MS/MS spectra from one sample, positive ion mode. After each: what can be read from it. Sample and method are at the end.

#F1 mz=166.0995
166.098:99 C8H12N3O+ precursor
149.089:10
148.086:3
140.075:7
125.094:10
125.082:8
125.068:8
124.087:100 C6H10N3+ (C2H2O lost)
122.084:4
84.041:6
82.026:3
80.944:3
Which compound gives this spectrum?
C8H12N3O+; most likely C8H11N3O as [M+H]+. No structure assigned. (p = 0.81). Eluted at 553 s.
Candidates for C8H11N3O [M+H]+, with the chance of each: N-(2,4-diaminophenyl)acetamide, CC(=O)Nc1ccc(N)cc1N: 6% | CC(=O)Nc1ccc(C)c(N)n1 (in silico): 5% | CC(=O)Nc1nc(N)ccc1C (in silico): 4% | CC(=O)Nc1cc(C)cc(N)n1 (in silico): 4% | none of these: 81%

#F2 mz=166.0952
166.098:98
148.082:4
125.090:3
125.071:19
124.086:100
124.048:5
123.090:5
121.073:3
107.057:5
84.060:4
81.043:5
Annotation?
Formula candidates: C6H13N3NaO+, score 0.13. Eluted at 559 s.

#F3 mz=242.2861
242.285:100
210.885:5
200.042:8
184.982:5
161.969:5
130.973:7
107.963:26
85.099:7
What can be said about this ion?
Ion formula probably C16H36N+. This scan alone may not settle the call. Eluted at 561 s.

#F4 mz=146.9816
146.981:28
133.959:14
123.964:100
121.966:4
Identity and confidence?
Reads as inorganic or metal-containing ion. (p = 0.80). Eluted at 561 s.

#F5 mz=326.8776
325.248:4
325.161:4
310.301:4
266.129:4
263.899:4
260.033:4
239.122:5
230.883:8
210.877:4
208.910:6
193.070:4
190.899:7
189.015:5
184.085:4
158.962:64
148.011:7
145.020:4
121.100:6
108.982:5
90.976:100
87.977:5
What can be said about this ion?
Reads as inorganic or metal-containing ion. (p = 0.80). Eluted at 564 s.

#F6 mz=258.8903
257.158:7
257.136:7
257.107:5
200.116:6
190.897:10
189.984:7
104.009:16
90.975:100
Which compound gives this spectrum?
Ion formula probably C4HClKN4OS2+. This scan alone may not settle the call. Much of the strong signal is not assigned to this ion. Eluted at 565 s.

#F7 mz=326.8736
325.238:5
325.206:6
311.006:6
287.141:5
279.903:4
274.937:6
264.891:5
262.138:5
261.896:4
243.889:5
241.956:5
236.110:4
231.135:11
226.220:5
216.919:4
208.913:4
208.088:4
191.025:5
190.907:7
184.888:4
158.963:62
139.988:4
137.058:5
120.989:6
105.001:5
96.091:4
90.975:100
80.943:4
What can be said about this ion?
Reads as inorganic or metal-containing ion. (p = 0.80). Eluted at 565 s.

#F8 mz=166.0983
166.098:100 C8H12N3O+ precursor
149.082:4
139.161:3
125.068:21
124.114:3
124.086:93 C6H10N3+ (C2H2O lost)
120.081:3
109.001:4
107.060:6 C6H7N2+ (C2H5NO lost)
84.048:5
Which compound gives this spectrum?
C8H12N3O+; most likely C8H11N3O as [M+H]+. No structure assigned. This scan alone may not settle the call. (p = 0.86). Eluted at 567 s.

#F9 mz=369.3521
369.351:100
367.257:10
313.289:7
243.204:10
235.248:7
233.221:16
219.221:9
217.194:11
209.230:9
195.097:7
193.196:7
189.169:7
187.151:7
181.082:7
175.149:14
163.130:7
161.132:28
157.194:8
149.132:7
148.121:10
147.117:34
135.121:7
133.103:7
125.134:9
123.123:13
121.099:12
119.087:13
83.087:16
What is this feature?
Composition C27H45+; not identified further. Eluted at 569 s.

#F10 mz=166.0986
166.096:100 C8H12N3O+ precursor
126.086:5
125.087:17
124.086:71 C6H10N3+ (C2H2O lost)
120.072:3
109.001:4
85.036:3
84.045:5 C4H6NO+ (C4H6N2 lost)
Identity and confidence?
C8H12N3O+; most likely C8H11N3O as [M+H]+. No structure assigned. This scan alone may not settle the call. (p = 0.84). Eluted at 569 s.

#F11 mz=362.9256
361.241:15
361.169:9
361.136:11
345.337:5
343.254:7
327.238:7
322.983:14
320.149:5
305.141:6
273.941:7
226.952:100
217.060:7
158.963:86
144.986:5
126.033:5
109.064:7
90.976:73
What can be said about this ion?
Reads as inorganic or metal-containing ion. (p = 0.80). Eluted at 573 s.

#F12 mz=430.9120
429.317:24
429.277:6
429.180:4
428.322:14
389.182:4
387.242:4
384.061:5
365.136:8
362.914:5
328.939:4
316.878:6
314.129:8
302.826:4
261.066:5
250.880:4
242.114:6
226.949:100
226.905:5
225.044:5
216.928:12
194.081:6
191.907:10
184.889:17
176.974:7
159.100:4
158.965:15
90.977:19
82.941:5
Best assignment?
Reads as inorganic or metal-containing ion. This scan alone may not settle the call. (p = 0.73). Eluted at 574 s.

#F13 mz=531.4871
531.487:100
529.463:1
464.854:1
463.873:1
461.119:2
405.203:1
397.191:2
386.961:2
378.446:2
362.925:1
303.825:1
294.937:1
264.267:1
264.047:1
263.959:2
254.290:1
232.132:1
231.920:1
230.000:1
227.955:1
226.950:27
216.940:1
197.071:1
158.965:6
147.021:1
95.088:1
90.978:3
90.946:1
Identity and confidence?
Composition C32H64N2NaO2+; not identified further. Another ion of the same compound would help confirm this. Eluted at 576 s.

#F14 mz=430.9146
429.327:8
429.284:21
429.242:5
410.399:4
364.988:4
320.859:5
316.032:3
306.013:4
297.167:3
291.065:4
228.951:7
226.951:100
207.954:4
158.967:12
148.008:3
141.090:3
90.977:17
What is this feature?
Reads as inorganic or metal-containing ion. This scan alone may not settle the call. (p = 0.70). Eluted at 577 s.

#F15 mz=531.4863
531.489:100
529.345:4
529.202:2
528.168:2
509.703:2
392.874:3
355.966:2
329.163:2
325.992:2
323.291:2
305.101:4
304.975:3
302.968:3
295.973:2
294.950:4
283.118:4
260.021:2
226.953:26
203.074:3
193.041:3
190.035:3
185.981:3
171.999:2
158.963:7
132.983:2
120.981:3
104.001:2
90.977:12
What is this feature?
Composition C32H64N2NaO2+; not identified further. Another ion of the same compound would help confirm this. Eluted at 577 s.

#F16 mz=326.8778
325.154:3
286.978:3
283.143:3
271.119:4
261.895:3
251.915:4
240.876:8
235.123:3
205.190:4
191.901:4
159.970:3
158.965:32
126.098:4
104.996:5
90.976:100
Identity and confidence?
Likely salt cluster ion: C2H4O4Cl2F3Na3K+. (p = 0.97). Eluted at 579 s.

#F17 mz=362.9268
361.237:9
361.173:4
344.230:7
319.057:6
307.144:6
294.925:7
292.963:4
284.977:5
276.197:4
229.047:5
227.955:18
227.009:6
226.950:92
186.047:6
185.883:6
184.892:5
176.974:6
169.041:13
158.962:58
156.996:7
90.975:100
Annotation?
Reads as inorganic or metal-containing ion. (p = 0.80). Eluted at 579 s.

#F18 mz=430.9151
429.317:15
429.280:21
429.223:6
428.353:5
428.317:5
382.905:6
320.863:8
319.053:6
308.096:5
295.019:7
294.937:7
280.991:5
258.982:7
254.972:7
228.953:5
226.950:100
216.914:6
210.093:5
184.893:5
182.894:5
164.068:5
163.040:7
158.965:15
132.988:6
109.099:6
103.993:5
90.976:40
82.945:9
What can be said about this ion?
Reads as inorganic or metal-containing ion. This scan alone may not settle the call. (p = 0.70). Eluted at 579 s.

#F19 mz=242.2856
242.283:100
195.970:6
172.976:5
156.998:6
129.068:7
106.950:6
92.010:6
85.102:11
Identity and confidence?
Ion formula probably C16H36N+. Eluted at 580 s.

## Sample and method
Sample origin: Homo sapiens
Mass spectrometer: impact
Preparation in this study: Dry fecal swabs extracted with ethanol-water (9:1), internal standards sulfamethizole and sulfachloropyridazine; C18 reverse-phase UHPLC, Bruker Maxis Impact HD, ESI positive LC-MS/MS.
Time: day 24
Method: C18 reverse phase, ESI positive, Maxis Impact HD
Clinical group: healthy
Extract: ethanol-water (9:1)
Material: feces
Dataset: Malawi Legume Study
